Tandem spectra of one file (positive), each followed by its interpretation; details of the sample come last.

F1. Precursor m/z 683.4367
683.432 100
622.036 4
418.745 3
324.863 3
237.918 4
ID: Composition C35H64NaO11+; not identified further. This ion alone may not settle the call. Observed at 6.5 min.

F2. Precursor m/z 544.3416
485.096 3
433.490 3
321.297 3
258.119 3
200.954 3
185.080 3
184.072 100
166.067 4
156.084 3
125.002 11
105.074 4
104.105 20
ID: C28H51NO7P+; most likely C28H50NO7P as [M+H]+. No structure assigned. Likely class: Glycerophospholipids. A better scan would help confirm this. (p = 0.82). Observed at 5.8 min.

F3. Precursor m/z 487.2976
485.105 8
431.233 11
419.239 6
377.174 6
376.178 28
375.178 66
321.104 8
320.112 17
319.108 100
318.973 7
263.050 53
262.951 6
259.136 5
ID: Tentatively CC(C)(C)c1cc2c(c(C(C)(C)C)c1)OP(=O)(O)Oc1c(cc(C(C)(C)C)cc1C(C)(C)C)C2 (C29H43O4P, [M+H]+). Likely class: Organic phosphoric acids and derivatives. (p = 0.58). Observed at 7.1 min.
Chance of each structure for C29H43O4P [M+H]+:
- CC(C)(C)c1cc2c(c(C(C)(C)C)c1)OP(=O)(O)Oc1c(cc(C(C)(C)C)cc1C(C)(C)C)C2, p=0.58
- not listed, p=0.42

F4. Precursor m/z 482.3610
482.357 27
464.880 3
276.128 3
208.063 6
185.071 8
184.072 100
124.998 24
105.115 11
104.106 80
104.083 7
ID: Main product ions: 184.072 C5H15NO4P+, 124.998 C2H6O4P+, 104.106 C5H14NO+. Probably LPC O-16:0, C24H52NO6P, as [M+H]+. (p = 0.88). Observed at 6.0 min.

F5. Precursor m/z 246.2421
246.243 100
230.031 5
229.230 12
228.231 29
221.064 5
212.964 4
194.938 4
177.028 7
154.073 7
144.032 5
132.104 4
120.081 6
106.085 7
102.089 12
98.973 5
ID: Composition C14H32NO2+; not identified further. Observed at 4.2 min.

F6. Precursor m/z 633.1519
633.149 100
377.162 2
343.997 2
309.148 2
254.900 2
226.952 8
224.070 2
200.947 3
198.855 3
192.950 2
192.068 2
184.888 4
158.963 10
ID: Reads as siloxane background ion. A better scan would help confirm this. (p = 0.92). Observed at 8.2 min.

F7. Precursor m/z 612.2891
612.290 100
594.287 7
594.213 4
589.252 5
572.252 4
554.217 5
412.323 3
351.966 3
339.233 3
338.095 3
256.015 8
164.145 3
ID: Tentatively CC(CCC(O)C(C)C(=O)NCCS(=O)(=O)O)C1CCC2C3C(O)CC4CC(O)CCC4(C)C3CC(O)C12C (C29H51NO8S, [M+K]+). Likely class: Steroids and steroid derivatives. This ion alone may not settle the call. (p = 0.52). Observed at 4.6 min.

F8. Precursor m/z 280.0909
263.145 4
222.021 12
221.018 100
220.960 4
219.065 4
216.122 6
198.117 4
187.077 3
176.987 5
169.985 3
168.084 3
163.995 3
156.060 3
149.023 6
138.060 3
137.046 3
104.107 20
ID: Tentatively Glycero-3-phosphocholine, C[N+](C)(C)CCOP(=O)([O-])OCC(O)CO (C8H20NO6P, [M+Na]+). Likely class: Glycerophospholipids. (p = 0.64). Observed at 0.3 min.
Chance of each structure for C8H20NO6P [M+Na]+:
- Glycero-3-phosphocholine, C[N+](C)(C)CCOP(=O)([O-])OCC(O)CO, p=0.64
- beta-glycerylphosphocholine, C[N+](C)(C)CCOP(=O)([O-])OC(CO)CO, p=0.09
- not listed, p=0.27

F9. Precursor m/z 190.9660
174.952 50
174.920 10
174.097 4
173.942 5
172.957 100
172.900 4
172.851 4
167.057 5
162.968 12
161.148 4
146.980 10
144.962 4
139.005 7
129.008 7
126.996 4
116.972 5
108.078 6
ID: C7H5Cl2O2+; most likely C7H4Cl2O2 as [M+H]+. No structure assigned. Likely class: Benzene and substituted derivatives. A better scan would help confirm this. (p = 0.92). Observed at 4.2 min.
Chance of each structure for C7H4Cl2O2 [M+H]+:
- 2,4-Dichlorobenzoic acid, O=C(O)c1ccc(Cl)cc1Cl, p=0.41
- 2,6-dichlorobenzoic acid, O=C(O)c1c(Cl)cccc1Cl, p=0.05
- 2,5-dichlorobenzoic acid, O=C(O)c1cc(Cl)ccc1Cl, p=0.05
- not listed, p=0.49

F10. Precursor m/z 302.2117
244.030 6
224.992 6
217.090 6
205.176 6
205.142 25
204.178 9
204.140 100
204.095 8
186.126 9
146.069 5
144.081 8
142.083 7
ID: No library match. Candidate ion formulas, none certain: C19H28NO2+ (score 0.46, explains 38%). Observed at 6.2 min.

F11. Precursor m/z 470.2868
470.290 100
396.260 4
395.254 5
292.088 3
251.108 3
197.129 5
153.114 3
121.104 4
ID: Ion formula probably C26H41NNaO5+. A better scan would help confirm this. (p = 0.86). Observed at 4.8 min.

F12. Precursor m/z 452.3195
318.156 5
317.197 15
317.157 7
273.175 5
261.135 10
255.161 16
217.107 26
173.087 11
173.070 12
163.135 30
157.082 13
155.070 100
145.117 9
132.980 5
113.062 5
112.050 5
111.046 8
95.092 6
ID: Composition C22H46NO8+; not identified further. A better scan would help confirm this. (p = 0.98). Observed at 6.1 min.

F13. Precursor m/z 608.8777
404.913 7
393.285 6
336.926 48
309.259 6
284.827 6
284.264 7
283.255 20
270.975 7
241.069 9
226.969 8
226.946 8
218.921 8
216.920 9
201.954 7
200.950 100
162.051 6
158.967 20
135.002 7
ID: Reads as inorganic or metal-containing ion. (p = 0.80). Observed at 8.6 min.

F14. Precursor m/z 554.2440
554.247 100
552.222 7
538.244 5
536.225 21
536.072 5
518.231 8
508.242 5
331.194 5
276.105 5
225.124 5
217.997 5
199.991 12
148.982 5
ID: Ion formula probably C29H36N3O8+. A better scan would help confirm this. Observed at 4.4 min.

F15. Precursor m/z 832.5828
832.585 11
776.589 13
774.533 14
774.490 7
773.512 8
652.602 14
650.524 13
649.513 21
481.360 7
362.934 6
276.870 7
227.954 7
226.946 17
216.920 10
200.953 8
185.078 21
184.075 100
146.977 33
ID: C48H83NO8P+; most likely C48H82NO8P as [M+H]+. No structure assigned. Likely class: Glycerophospholipids. (p = 0.85). Observed at 8.5 min.

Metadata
Source given for the study: animalia
Instrument: maXis
Preparation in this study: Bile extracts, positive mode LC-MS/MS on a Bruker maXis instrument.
Method: positive mode LC-MS/MS, maXis
Material: bile
Title: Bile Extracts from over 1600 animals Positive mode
